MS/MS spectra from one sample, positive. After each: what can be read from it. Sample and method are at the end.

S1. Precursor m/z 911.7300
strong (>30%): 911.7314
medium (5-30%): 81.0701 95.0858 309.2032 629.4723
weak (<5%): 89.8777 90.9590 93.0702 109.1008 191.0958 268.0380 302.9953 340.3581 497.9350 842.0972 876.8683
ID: Ion formula probably C52H99N2O10+. RT 1272 s.
Chance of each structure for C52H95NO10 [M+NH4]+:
- CCCCCCCC=CCCC=CC(O)C(COC1OC(CO)C(O)C(O)C1O)NC(=O)CCCCCC=CCCCCCCCCOC(=O)CCCCCCCCCCCCC (0.25)
- CCCCCCCC=CCCCCCCCC(=O)OCCCCCC=CCCCCCCCC(=O)NC(COC1OC(CO)C(O)C(O)C1O)C(O)C=CCCCCCCCCC (0.08)
- CCCCCCCCC=CCCCCCCCC(=O)OCCCCC=CCCCCCCCC(=O)NC(COC1OC(CO)C(O)C(O)C1O)C(O)C=CCCCCCCCCC (0.06)
- CCCCC=CCCCCCCC(O)C(=O)NC(COC1OC(CO)C(O)C(O)C1OC(=O)CCCCCC=CCCCCCCCC)C(O)C=CCCCCCCCCCCC (0.04)
- CCCCCCCCC=CCCC=CC(O)C(COC1OC(CO)C(O)C(O)C1O)NC(=O)CCCCCCCC=CCCCCCOC(=O)CCCCCCCCCCCCC (0.04)
- something else (0.53)
Annotated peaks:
- 81.0701 C6H9+
- 93.0702 C7H9+
- 95.0858 C7H11+
- 109.1008 C8H13+
- 309.2032 C13H29N2O6+
- 340.3581 C22H46NO+
- 629.4723 C34H65N2O8+
- 911.7314 precursor

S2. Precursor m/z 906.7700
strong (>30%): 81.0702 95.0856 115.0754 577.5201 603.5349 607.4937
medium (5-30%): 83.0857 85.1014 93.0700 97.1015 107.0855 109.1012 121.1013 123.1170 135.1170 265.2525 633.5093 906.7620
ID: Ion formula probably C55H104NO8+. RT 1272 s.
Annotated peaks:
- 81.0702 C6H9+
- 83.0857 C6H11+
- 85.1014 C6H13+
- 93.0700 C7H9+
- 95.0856 C7H11+
- 97.1015 C7H13+
- 107.0855 C8H11+
- 109.1012 C8H13+
- 115.0754 C6H11O2+
- 121.1013 C9H13+
- 123.1170 C9H15+
- 135.1170 C10H15+
- 265.2525 C18H33O+
- 577.5201 C37H69O4+
- 603.5349 C39H71O4+
- 607.4937 C37H67O6+
- 633.5093 C39H69O6+

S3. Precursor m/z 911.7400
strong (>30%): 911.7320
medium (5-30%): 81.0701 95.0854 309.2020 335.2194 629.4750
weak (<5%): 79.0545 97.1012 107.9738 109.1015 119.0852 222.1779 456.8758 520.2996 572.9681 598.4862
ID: Small ions: 119.0852 C9H11+, 109.1015 C8H13+, 97.1012 C7H13+, 95.0854 C7H11+, 81.0701 C6H9+, 79.0545 C6H7+. RT 1275 s.

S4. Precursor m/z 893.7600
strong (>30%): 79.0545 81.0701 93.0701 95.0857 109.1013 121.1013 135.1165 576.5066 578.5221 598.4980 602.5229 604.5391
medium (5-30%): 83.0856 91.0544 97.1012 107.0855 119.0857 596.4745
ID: Ion formula probably C58H101O6+. RT 1288 s.
Annotated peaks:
- 79.0545 C6H7+
- 81.0701 C6H9+
- 83.0856 C6H11+
- 91.0544 C7H7+
- 93.0701 C7H9+
- 95.0857 C7H11+
- 97.1012 C7H13+
- 107.0855 C8H11+
- 109.1013 C8H13+
- 119.0857 C9H11+
- 121.1013 C9H13+
- 135.1165 C10H15+
- 598.4980 C39H66O4+•
- 602.5229 C39H70O4+•
- 604.5391 C39H72O4+•

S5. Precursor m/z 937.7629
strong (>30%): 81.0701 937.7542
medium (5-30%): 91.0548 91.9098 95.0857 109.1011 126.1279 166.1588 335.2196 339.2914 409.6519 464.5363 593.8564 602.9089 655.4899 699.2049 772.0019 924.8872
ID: Small ions: 166.1588 C11H20N+, 126.1279 C8H16N+, 109.1011 C8H13+, 95.0857 C7H11+, 91.0548 C7H7+, 81.0701 C6H9+. Commonly read as 91.0548 (benzyl or tropylium), though other structures fit. RT 1289 s.

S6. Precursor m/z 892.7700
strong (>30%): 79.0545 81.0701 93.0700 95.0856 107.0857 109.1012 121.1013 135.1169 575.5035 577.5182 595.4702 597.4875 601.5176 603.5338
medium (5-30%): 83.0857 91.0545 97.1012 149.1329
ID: Small ions: 149.1329 C11H17+, 135.1169 C10H15+, 121.1013 C9H13+, 109.1012 C8H13+, 107.0857 C8H11+, 97.1012 C7H13+, 95.0856 C7H11+, 93.0700 C7H9+, 91.0545 C7H7+, 83.0857 C6H11+, 81.0701 C6H9+, 79.0545 C6H7+. Commonly read as 91.0545 (benzyl or tropylium), though other structures fit. RT 1294 s.

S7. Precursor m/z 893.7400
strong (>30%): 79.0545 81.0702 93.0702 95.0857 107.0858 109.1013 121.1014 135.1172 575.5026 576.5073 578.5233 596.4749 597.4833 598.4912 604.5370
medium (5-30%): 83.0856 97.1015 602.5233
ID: Ion formula probably C57H98NO6+. RT 1294 s.

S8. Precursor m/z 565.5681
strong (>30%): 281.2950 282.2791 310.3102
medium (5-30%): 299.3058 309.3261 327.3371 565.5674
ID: Tentatively N-[2-(hexadecanoylamino)ethyl]octadecanamide, CCCCCCCCCCCCCCCCCC(=O)NCCNC(=O)CCCCCCCCCCCCCCC or a related isomer (C36H72N2O2, [M+H]+). Class: Fatty Acyls. RT 1295 s.
Chance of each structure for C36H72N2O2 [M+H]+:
- N-[2-(hexadecanoylamino)ethyl]octadecanamide, CCCCCCCCCCCCCCCCCC(=O)NCCNC(=O)CCCCCCCCCCCCCCC (0.43)
- something else (0.57)
Annotated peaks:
- 281.2950 C18H37N2+
- 282.2791 C18H36NO+
- 299.3058 C18H39N2O+
- 309.3261 C20H41N2+
- 310.3102 C20H40NO+
- 327.3371 C20H43N2O+
- 565.5674 precursor

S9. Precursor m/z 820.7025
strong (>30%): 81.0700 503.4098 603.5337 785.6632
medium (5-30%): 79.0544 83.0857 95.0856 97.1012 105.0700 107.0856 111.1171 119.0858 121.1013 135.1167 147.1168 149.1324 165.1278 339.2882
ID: Mass differences fit H2O + NH3 to 785.6632. Small ions: 149.1324 C11H17+, 147.1168 C11H15+, 135.1167 C10H15+, 121.1013 C9H13+, 119.0858 C9H11+, 111.1171 C8H15+, 107.0856 C8H11+, 105.0700 C8H9+, 97.1012 C7H13+, 95.0856 C7H11+, 83.0857 C6H11+, 81.0700 C6H9+, 79.0544 C6H7+. RT 1296 s.

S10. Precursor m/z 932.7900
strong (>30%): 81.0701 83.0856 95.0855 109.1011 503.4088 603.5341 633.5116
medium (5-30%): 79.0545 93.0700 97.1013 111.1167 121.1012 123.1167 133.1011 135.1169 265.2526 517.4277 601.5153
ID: Ion formula probably C57H106NO8+. RT 1297 s.
Annotated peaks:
- 79.0545 C6H7+
- 81.0701 C6H9+
- 83.0856 C6H11+
- 93.0700 C7H9+
- 95.0855 C7H11+
- 97.1013 C7H13+
- 109.1011 C8H13+
- 111.1167 C8H15+
- 121.1012 C9H13+
- 123.1167 C9H15+
- 133.1011 C10H13+
- 135.1169 C10H15+
- 265.2526 C18H33O+
- 503.4088 C32H55O4+
- 517.4277 C33H57O4+
- 601.5153 C39H69O4+
- 603.5341 C39H71O4+
- 633.5116 C39H69O6+

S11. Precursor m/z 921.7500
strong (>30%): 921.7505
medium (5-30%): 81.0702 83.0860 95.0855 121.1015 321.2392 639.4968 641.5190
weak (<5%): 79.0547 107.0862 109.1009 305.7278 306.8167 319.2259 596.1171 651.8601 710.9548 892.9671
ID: Ion formula probably C57H102NaO7+. RT 1301 s.
Annotated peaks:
- 79.0547 C6H7+
- 81.0702 C6H9+
- 83.0860 C6H11+
- 95.0855 C7H11+
- 107.0862 C8H11+
- 109.1009 C8H13+
- 121.1015 C9H13+
- 321.2392 C18H34NaO3+
- 641.5190 C41H69O5+
- 921.7505 precursor

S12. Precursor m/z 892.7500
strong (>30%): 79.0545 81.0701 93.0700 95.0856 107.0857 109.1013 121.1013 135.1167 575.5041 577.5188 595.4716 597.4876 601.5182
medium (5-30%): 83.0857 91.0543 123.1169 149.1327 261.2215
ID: Small ions: 149.1327 C11H17+, 135.1167 C10H15+, 123.1169 C9H15+, 121.1013 C9H13+, 109.1013 C8H13+, 107.0857 C8H11+, 95.0856 C7H11+, 93.0700 C7H9+, 91.0543 C7H7+, 83.0857 C6H11+, 81.0701 C6H9+, 79.0545 C6H7+. Commonly read as 91.0543 (benzyl or tropylium), though other structures fit. RT 1307 s.

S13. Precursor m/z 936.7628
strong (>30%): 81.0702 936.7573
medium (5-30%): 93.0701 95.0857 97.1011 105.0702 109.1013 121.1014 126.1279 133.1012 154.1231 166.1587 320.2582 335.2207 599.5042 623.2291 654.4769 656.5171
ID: Ion formula probably C57H103NNaO7+. Another ion of the same compound would help confirm this. RT 1308 s.
Annotated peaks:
- 81.0702 C6H9+
- 93.0701 C7H9+
- 95.0857 C7H11+
- 97.1011 C7H13+
- 105.0702 C8H9+
- 109.1013 C8H13+
- 121.1014 C9H13+
- 126.1279 C8H16N+
- 133.1012 C10H13+
- 154.1231 C9H16NO+
- 166.1587 C11H20N+
- 936.7573 precursor

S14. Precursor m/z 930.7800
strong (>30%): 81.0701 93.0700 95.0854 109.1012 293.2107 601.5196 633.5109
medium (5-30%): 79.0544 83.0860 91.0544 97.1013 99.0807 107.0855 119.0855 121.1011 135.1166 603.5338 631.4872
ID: Ion formula probably C57H104NO8+. Another ion of the same compound would help confirm this. RT 1316 s.
Annotated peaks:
- 79.0544 C6H7+
- 81.0701 C6H9+
- 83.0860 C6H11+
- 91.0544 C7H7+
- 93.0700 C7H9+
- 95.0854 C7H11+
- 97.1013 C7H13+
- 99.0807 C6H11O+
- 107.0855 C8H11+
- 109.1012 C8H13+
- 119.0855 C9H11+
- 121.1011 C9H13+
- 135.1166 C10H15+
- 293.2107 C18H29O3+
- 601.5196 C39H69O4+
- 603.5338 C39H71O4+
- 633.5109 C39H69O6+

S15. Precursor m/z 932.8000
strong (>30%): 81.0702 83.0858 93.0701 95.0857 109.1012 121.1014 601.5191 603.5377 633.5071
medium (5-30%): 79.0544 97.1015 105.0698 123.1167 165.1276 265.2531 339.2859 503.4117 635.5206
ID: Likely formula C57H102O8 ([M+NH4]+, ion C57H106NO8+). Class: Glycerolipids. A better scan would help confirm this. RT 1323 s.
Annotated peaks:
- 79.0544 C6H7+
- 81.0702 C6H9+
- 83.0858 C6H11+
- 93.0701 C7H9+
- 95.0857 C7H11+
- 97.1015 C7H13+
- 105.0698 C8H9+
- 109.1012 C8H13+
- 121.1014 C9H13+
- 123.1167 C9H15+
- 165.1276 C11H17O+
- 265.2531 C18H33O+
- 503.4117 C32H55O4+
- 601.5191 C39H69O4+
- 603.5377 C39H71O4+
- 633.5071 C39H69O6+
- 635.5206 C39H71O6+

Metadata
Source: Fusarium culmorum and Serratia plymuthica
MS platform: Q-Exactive
Preparation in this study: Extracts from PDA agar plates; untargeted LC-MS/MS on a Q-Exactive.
Treatment: co-culture interaction zone
Medium: PDA agar
Data set: Fusarium - Serratia Interaction
